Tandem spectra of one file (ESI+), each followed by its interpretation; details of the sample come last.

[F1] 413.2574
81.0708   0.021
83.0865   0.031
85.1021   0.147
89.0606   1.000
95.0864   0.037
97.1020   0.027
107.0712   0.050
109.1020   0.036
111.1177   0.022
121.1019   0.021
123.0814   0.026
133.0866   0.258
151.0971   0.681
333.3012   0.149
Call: Best ion formula, uncertain: C19H41O7S+. This ion alone may not settle the call. Estimated probability 0.84. RT 7.6 min.
Peaks:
  333.3012 = C19H41O4+ (SO3 lost)
  151.0971 = C6H15O4+
  133.0866 = C6H13O3+
  107.0712 = C4H11O3+
  89.0606 = C4H9O2+
  85.1021 = C6H13+

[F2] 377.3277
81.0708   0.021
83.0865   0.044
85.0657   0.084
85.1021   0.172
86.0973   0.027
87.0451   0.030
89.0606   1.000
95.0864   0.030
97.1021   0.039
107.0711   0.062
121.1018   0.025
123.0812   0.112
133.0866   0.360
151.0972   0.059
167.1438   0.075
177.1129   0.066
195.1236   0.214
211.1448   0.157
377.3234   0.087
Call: [M+H]+ of C21H44O5; a weak lead is 2-[2-[2-(2-tridecoxyethoxy)ethoxy]ethoxy]ethanol, CCCCCCCCCCCCCOCCOCCOCCOCCO or something close to it. Likely class: Organooxygen compounds. Estimated probability 0.61. RT 7.7 min.
Peaks:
  195.1236 = C8H19O5+
  167.1438 = C11H19O+
  151.0972 = C6H15O4+
  123.0812 = C8H11O+
  107.0711 = C4H11O3+
  85.1021 = C6H13+
  85.0657 = C5H9O+
  83.0865 = C6H11+
Ranked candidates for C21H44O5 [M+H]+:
  2-[2-[2-(2-tridecoxyethoxy)ethoxy]ethoxy]ethanol, CCCCCCCCCCCCCOCCOCCOCCOCCO: 0.61
  not listed: 0.39

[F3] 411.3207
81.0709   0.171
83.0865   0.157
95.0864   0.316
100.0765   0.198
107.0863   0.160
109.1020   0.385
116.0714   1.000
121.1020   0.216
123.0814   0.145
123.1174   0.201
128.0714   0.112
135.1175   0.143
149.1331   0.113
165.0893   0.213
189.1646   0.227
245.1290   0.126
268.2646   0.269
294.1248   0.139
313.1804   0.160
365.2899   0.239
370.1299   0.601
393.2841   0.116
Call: By mass alone: 149.1331 C11H17+, 135.1175 C10H15+, 128.0714 C6H10NO2+, 123.1174 C9H15+, 123.0814 C8H11O+, 121.1020 C9H13+, 116.0714 C5H10NO2+, 109.1020 C8H13+, 107.0863 C8H11+, 100.0765 C5H10NO+, 95.0864 C7H11+, 83.0865 C6H11+, 81.0709 C6H9+. No formula scored well. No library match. RT 7.7 min.

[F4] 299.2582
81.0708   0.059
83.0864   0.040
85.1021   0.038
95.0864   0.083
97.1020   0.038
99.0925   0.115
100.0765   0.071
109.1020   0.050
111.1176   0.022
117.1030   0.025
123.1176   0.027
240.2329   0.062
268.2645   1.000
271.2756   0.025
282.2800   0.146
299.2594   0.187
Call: Best ion formula, uncertain: C18H35O3+. This ion alone may not settle the call. Some main peaks are unassigned, so the spectrum may be mixed. RT 7.7 min.

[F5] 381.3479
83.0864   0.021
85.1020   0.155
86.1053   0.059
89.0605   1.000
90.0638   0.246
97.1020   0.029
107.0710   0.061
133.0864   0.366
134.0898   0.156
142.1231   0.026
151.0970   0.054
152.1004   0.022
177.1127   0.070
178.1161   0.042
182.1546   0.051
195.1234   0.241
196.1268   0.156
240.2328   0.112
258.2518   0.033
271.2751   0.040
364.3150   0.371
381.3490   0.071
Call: By mass alone: 133.0864 C6H13O3+, 107.0710 C4H11O3+, 89.0605 C4H9O2+, 85.1020 C6H13+. No formula scored well. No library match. RT 7.7 min.

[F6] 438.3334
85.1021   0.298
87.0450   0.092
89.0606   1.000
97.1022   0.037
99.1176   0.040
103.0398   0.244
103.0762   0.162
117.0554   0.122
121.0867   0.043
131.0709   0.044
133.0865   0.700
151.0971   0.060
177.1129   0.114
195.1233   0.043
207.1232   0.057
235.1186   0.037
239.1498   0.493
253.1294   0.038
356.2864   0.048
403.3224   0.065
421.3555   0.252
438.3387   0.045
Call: By mass alone: 133.0865 C6H13O3+, 117.0554 C5H9O3+, 103.0762 C5H11O2+, 103.0398 C4H7O3+, 89.0606 C4H9O2+, 87.0450 C4H7O2+, 85.1021 C6H13+. No formula scored well. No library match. RT 7.7 min.

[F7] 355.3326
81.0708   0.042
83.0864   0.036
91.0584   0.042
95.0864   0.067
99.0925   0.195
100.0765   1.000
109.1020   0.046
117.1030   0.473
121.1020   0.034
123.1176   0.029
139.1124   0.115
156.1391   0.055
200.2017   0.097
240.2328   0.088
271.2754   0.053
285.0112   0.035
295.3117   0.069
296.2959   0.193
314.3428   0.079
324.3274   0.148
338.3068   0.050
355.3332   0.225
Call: Likely formula C21H42N2O2 ([M+H]+, ion C21H43N2O2+). Estimated probability 0.83. RT 7.7 min.
Peaks:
  355.3332 = precursor
  338.3068 = C21H40NO2+ (NH3 lost)
  296.2959 = C19H38NO+ (C2H5NO lost)
  295.3117 = C19H39N2+ (C2H4O2 lost)
  271.2754 = C16H35N2O+ (C5H8O lost)
  240.2328 = C15H30NO+
  200.2017 = C12H26NO+
  156.1391 = C9H18NO+
  139.1124 = C9H15O+
  117.1030 = C5H13N2O+
  109.1020 = C8H13+
  100.0765 = C5H10NO+
  99.0925 = C5H11N2+
  95.0864 = C7H11+
  81.0708 = C6H9+
Ranked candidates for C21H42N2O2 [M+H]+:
  CCCCCCCCCCCCCCCC(=O)NCCCNC(C)=O (in silico): 0.11
  not listed: 0.89

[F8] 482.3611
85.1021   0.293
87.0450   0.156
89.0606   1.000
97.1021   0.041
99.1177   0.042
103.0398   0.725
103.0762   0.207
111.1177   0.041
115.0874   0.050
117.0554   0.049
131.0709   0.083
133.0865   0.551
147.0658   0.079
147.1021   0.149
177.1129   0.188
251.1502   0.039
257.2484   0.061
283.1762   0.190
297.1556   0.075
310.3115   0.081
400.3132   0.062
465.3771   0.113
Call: By mass alone: 147.1021 C7H15O3+, 133.0865 C6H13O3+, 131.0709 C6H11O3+, 103.0762 C5H11O2+, 103.0398 C4H7O3+, 89.0606 C4H9O2+, 87.0450 C4H7O2+, 85.1021 C6H13+. Formula candidates: C24H53NO6P+, score 0.12. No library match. RT 7.6 min.

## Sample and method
The study covers: Epicoccum, Bacillus
MS platform: Q Exactive
Preparation in this study: Crude extracts of 1 L cultures grown for 1 week; analysed on a Q Exactive mass spectrometer.
Time: 1 week
Material: crude extract of culture
Data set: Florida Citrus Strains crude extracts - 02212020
Tags: citrus
